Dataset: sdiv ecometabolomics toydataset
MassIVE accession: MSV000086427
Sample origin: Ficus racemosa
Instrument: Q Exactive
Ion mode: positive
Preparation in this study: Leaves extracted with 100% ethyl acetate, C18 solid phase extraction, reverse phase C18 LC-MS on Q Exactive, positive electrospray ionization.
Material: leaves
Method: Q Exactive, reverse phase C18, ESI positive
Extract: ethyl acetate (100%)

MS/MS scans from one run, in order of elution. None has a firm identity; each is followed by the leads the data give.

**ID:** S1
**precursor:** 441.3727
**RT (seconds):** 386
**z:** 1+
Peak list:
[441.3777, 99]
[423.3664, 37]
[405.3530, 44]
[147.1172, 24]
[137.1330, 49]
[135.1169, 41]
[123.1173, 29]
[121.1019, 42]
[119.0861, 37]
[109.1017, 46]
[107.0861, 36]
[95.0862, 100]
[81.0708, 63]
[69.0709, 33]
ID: Losses from the precursor: 2 H2O to 405.3530. By mass alone: 147.1172 C11H15+, 137.1330 C10H17+, 135.1169 C10H15+, 123.1173 C9H15+, 119.0861 C9H11+, 109.1017 C8H13+, 107.0861 C8H11+, 95.0862 C7H11+.

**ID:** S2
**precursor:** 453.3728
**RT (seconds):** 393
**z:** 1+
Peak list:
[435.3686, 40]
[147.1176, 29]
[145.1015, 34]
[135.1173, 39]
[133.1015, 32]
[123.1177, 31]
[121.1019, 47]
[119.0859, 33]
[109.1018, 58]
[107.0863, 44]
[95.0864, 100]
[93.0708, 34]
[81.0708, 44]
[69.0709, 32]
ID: Ion formula C31H49O2+; adduct and structure open. A better scan would help confirm this.
Assigned peaks: 69.0709 = C5H9+; 81.0708 = C6H9+; 93.0708 = C7H9+; 95.0864 = C7H11+; 107.0863 = C8H11+; 109.1018 = C8H13+; 119.0859 = C9H11+; 123.1177 = C9H15+; 135.1173 = C10H15+; 145.1015 = C11H13+; 147.1176 = C11H15+

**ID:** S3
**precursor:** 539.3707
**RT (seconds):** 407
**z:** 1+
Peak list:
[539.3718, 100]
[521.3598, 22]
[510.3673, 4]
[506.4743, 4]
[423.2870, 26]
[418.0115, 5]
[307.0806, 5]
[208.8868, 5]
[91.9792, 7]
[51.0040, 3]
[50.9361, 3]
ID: Formula candidates: C29H51N2O7+ (44% of fragment height).

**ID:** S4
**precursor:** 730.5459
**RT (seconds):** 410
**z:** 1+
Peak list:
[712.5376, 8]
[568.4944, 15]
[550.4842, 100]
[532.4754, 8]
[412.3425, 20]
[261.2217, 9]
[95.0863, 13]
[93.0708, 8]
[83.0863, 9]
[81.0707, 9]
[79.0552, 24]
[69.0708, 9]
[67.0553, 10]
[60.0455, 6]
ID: C40H76NO10+; most likely C40H75NO10 as [M+H]+. No structure assigned.
Assigned peaks: 60.0455 = C2H6NO+; 67.0553 = C5H7+; 69.0708 = C5H9+; 79.0552 = C6H7+; 81.0707 = C6H9+; 83.0863 = C6H11+; 93.0708 = C7H9+; 95.0863 = C7H11+; 261.2217 = C18H29O+; 532.4754 = C34H62NO3+; 550.4842 = C34H64NO4+; 568.4944 = C34H66NO5+; 712.5376 = C40H74NO9+ loss of H2O

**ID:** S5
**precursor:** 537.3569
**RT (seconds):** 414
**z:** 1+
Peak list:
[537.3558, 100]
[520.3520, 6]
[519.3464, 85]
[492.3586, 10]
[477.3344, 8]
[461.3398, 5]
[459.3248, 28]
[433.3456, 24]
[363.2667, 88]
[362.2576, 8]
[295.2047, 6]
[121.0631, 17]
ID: C32H50NaO5+; most likely C32H50O5 as [M+Na]+. No structure assigned. This ion alone may not settle the call.
Assigned peaks: 121.0631 = C6H10NaO+; 295.2047 = C19H28NaO+; 363.2667 = C24H36NaO+; 433.3456 = C29H46NaO+; 459.3248 = C30H44NaO2+ loss of C2H6O3; 461.3398 = C30H46NaO2+ loss of C2H4O3; 477.3344 = C30H46NaO3+ loss of C2H4O2; 492.3586 = C31H49NaO3+•; 519.3464 = C32H48NaO4+ loss of H2O; 537.3558 = C32H50NaO5+ precursor

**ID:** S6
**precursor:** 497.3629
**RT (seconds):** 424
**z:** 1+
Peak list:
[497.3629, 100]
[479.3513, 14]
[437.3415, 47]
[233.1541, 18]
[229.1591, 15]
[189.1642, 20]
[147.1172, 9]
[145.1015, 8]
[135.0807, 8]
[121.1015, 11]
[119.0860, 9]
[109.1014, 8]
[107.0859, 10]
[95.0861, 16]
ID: Ion formula C32H49O4+; adduct and structure open.
Assigned peaks: 95.0861 = C7H11+; 107.0859 = C8H11+; 109.1014 = C8H13+; 119.0860 = C9H11+; 135.0807 = C9H11O+; 145.1015 = C11H13+; 147.1172 = C11H15+; 189.1642 = C14H21+; 229.1591 = C16H21O+; 233.1541 = C15H21O2+; 497.3629 = C32H49O4+ precursor

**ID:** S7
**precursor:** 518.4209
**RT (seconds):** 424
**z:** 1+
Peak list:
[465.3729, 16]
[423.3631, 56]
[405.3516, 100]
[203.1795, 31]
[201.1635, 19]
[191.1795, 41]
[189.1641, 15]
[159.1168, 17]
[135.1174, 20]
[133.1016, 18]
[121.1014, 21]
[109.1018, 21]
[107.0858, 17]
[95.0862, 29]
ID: C32H56NO4+; most likely C32H52O4 as [M+NH4]+. No structure assigned.
Assigned peaks: 95.0862 = C7H11+; 107.0858 = C8H11+; 109.1018 = C8H13+; 135.1174 = C10H15+; 159.1168 = C12H15+; 189.1641 = C14H21+; 191.1795 = C14H23+; 203.1795 = C15H23+; 423.3631 = C30H47O+ loss of C2H9NO3

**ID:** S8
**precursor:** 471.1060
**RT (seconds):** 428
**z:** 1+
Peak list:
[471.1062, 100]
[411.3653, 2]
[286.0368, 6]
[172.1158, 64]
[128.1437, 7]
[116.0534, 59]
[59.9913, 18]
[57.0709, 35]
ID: Probably not a sample metabolite as such: aluminium adduct ion, AlC17H25O12Na+.

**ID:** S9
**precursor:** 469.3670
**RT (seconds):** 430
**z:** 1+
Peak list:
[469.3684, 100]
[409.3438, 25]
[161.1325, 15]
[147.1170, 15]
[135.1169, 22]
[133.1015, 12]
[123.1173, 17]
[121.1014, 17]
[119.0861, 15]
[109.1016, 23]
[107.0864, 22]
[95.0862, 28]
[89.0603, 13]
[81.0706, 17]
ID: C31H49O3+; most likely C31H48O3 as [M+H]+. No structure assigned.
Assigned peaks: 81.0706 = C6H9+; 95.0862 = C7H11+; 107.0864 = C8H11+; 109.1016 = C8H13+; 119.0861 = C9H11+; 123.1173 = C9H15+; 135.1169 = C10H15+; 147.1170 = C11H15+; 161.1325 = C12H17+; 469.3684 = C31H49O3+ precursor

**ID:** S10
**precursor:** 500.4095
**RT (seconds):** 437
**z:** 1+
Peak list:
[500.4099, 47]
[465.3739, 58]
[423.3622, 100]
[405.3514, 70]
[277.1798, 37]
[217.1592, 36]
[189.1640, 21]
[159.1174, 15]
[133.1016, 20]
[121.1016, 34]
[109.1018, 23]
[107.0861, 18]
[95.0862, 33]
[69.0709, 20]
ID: C32H54NO3+; most likely C32H50O3 as [M+NH4]+. No structure assigned.
Assigned peaks: 69.0709 = C5H9+; 95.0862 = C7H11+; 107.0861 = C8H11+; 109.1018 = C8H13+; 159.1174 = C12H15+; 189.1640 = C14H21+; 217.1592 = C15H21O+; 465.3739 = C32H49O2+ loss of H2O + NH3; 500.4099 = C32H54NO3+ precursor

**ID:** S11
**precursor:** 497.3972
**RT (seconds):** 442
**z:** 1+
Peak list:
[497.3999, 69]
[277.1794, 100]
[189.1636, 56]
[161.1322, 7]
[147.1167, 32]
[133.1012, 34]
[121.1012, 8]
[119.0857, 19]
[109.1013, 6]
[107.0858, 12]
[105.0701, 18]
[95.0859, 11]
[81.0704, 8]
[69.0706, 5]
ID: By mass alone: 119.0857 C9H11+, 109.1013 C8H13+, 107.0858 C8H11+, 105.0701 C8H9+, 95.0859 C7H11+, 81.0704 C6H9+.

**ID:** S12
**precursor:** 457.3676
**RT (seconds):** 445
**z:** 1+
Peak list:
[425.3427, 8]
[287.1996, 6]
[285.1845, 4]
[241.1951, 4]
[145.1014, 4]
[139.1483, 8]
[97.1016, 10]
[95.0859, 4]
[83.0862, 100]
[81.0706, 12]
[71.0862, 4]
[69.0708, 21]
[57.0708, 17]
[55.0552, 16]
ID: C30H49O3+; most likely C30H48O3 as [M+H]+. No structure assigned.
Assigned peaks: 55.0552 = C4H7+; 57.0708 = C4H9+; 69.0708 = C5H9+; 81.0706 = C6H9+; 83.0862 = C6H11+; 97.1016 = C7H13+; 139.1483 = C10H19+; 145.1014 = C11H13+; 425.3427 = C29H45O2+ loss of CH4O
Ranked candidates for C30H48O3 [M+H]+: 14% CCC(C=CC(C)C1CCC2C3CC=C4CC(O)CCC4(C(=O)OC)C3CCC12C)C(C)C (in silico); 86% none of these

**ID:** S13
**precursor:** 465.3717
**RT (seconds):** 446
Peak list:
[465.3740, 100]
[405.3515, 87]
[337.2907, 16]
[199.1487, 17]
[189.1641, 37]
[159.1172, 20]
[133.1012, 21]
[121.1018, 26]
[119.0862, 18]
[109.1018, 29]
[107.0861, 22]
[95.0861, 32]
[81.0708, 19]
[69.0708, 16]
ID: Ion formula C32H49O2+; adduct and structure open.
Assigned peaks: 69.0708 = C5H9+; 81.0708 = C6H9+; 95.0861 = C7H11+; 107.0861 = C8H11+; 109.1018 = C8H13+; 119.0862 = C9H11+; 159.1172 = C12H15+; 189.1641 = C14H21+; 199.1487 = C15H19+; 337.2907 = C25H37+; 465.3740 = C32H49O2+ precursor

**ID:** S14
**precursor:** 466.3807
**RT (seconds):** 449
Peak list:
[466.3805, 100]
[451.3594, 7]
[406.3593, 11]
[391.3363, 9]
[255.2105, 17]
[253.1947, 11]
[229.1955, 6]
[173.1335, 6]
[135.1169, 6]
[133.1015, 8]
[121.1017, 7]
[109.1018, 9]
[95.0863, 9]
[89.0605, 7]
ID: By mass alone: 173.1335 C13H17+, 135.1169 C10H15+, 109.1018 C8H13+, 95.0863 C7H11+, 89.0605 C4H9O2+.

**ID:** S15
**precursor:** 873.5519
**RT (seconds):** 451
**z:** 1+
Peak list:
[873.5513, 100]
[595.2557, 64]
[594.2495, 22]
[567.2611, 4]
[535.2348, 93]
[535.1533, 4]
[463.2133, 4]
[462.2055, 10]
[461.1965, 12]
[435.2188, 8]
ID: C54H73N4O6+; most likely C54H72N4O6 as [M+H]+. No structure assigned.
Assigned peaks: 535.2348 = C32H31N4O4+; 594.2495 = C34H34N4O6+•; 595.2557 = C34H35N4O6+; 873.5513 = C54H73N4O6+ precursor
Ranked candidates for C54H72N4O6 [M+H]+: 30% CCC1=C(C)c2cc3[nH]c(cc4nc(c5c6[nH]c(cc1n2)c(C)c6C(=O)C5C(=O)OC)C(CCC(=O)OCC=C(C)CCCC(C)CCCC(C)CCCC(C)C)C4C)c(C)c3C=O; 5% C=CC1=C(C)C2=NC1=CC1=NC(=CC3=C(C)C4=C(O)C(O)(C(=O)OC)C(=C5NC(=C2)CC5CCC(=O)OCC=C(C)CCCC(C)CCCC(C)CCCC(C)C)C4=N3)C(CC)=C1C; 65% none of these

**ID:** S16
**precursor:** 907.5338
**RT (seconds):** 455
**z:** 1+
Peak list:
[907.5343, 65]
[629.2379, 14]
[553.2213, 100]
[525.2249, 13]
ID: Best ion formula, uncertain: C55H72N4NaO6+.
Assigned peaks: 525.2249 = C29H32N3NaO5+•; 629.2379 = C35H34N4NaO6+; 907.5343 = C55H72N4NaO6+ precursor
Ranked candidates for C55H72N4O6 [M+Na]+: 30% Pheophytin-b, C=Cc1c(C)c2cc3nc(c4c5[nH]c(cc6nc(cc1[nH]2)C(C=O)=C6CC)c(C)c5C(=O)C4C(=O)OC)C(CCC(=O)OCC=C(C)CCCC(C)CCCC(C)CCCC(C)C)C3C; 70% none of these

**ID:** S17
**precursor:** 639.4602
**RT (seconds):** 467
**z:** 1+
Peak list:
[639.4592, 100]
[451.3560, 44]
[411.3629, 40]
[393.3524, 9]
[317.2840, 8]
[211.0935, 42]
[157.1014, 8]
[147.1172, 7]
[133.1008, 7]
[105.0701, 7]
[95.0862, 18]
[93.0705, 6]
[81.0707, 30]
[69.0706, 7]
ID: Best ion formula, uncertain: C38H64NaO6+.
Assigned peaks: 69.0706 = C5H9+; 81.0707 = C6H9+; 93.0705 = C7H9+; 95.0862 = C7H11+; 105.0701 = C8H9+; 147.1172 = C11H15+; 157.1014 = C12H13+; 317.2840 = C20H38NaO+; 393.3524 = C29H45+; 451.3560 = C29H48NaO2+; 639.4592 = C38H64NaO6+ precursor

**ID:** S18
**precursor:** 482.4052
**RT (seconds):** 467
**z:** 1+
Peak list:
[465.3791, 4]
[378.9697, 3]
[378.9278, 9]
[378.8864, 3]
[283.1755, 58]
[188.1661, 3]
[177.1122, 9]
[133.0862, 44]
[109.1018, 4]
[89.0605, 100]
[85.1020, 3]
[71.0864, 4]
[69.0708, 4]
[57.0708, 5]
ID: C25H56NO7+; most likely C25H52O7 as [M+NH4]+. No structure assigned.
Assigned peaks: 57.0708 = C4H9+; 69.0708 = C5H9+; 71.0864 = C5H11+; 109.1018 = C8H13+; 283.1755 = C12H27O7+; 465.3791 = C25H53O7+ loss of NH3
Ranked candidates for C25H52O7 [M+NH4]+: 28% CCCCCCCCCCCCCOCCOCCOCCOCCOCCOCCO; 6% CCCCCCCCCCCC(C)OCCOCCOCCOCCOCCOCCO (in silico); 66% none of these

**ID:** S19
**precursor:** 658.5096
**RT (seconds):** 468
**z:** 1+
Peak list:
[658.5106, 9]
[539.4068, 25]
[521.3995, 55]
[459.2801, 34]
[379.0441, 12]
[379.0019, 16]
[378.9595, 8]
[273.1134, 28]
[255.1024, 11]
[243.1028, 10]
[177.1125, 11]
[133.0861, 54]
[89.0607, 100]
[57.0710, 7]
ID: Best ion formula, uncertain: C33H72NO11+.
Assigned peaks: 57.0710 = C4H9+; 89.0607 = C4H9O2+; 177.1125 = C8H17O4+; 243.1028 = C15H15O3+; 658.5106 = C33H72NO11+ precursor

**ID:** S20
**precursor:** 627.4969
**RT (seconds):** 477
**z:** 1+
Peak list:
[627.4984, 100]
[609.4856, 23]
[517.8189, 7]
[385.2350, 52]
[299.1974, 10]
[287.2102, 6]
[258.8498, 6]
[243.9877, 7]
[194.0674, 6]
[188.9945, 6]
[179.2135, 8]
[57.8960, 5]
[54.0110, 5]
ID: Formula candidates: C35H67N2O7+ (54% of fragment height).

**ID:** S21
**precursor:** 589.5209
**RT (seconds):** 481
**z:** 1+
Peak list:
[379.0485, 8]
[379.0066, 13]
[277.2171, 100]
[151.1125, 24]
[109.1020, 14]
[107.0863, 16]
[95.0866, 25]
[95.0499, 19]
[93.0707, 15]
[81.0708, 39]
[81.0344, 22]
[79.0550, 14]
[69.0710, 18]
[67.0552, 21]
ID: By mass alone: 151.1125 C10H15O+, 109.1020 C8H13+, 107.0863 C8H11+, 95.0499 C6H7O+, 93.0707 C7H9+, 81.0344 C5H5O+, 79.0550 C6H7+.

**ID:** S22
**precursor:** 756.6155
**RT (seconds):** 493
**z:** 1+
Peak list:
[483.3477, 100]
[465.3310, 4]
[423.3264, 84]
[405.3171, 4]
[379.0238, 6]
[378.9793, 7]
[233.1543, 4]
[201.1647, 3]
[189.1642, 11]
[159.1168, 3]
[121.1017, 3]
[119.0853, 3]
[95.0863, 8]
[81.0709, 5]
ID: Formula candidates: C47H82NO6+ (65% of fragment height). Top candidate: [M+NH4]+ of C47H78O6. Assuming C47H82NO6+: fragments: 483.3477 C31H47O4+, 423.3264 C29H43O2+, 189.1642 C14H21+, 95.0863 C7H11+, 81.0709 C6H9+.

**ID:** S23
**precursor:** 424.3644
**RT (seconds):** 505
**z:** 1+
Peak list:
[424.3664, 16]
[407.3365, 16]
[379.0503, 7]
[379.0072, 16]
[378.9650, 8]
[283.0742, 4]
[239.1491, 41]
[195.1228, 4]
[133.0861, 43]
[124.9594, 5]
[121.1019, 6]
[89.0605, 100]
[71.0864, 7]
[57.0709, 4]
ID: [M+NH4]+ of C22H46O6; probably Laureth-5, CCCCCCCCCCCCOCCOCCOCCOCCOCCO or a near isomer.
Assigned peaks: 71.0864 = C5H11+; 195.1228 = C8H19O5+; 239.1491 = C10H23O6+; 424.3664 = C22H50NO6+ precursor
Ranked candidates for C22H46O6 [M+NH4]+: 27% Laureth-5, CCCCCCCCCCCCOCCOCCOCCOCCOCCO; 17% CCCCCCCCCCC(C)OCCOCCOCCOCCOCCO; 9% CCCCCCCCCC(CC)OCCOCCOCCOCCOCCO; 4% CCCCCCCC(CCCC)OCCOCCOCCOCCOCCO; 43% none of these

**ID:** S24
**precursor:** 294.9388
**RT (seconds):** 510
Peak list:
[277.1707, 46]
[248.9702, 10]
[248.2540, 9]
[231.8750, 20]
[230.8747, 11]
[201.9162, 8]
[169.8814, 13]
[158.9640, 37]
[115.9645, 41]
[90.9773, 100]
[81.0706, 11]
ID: Likely inorganic or metal-containing ion.
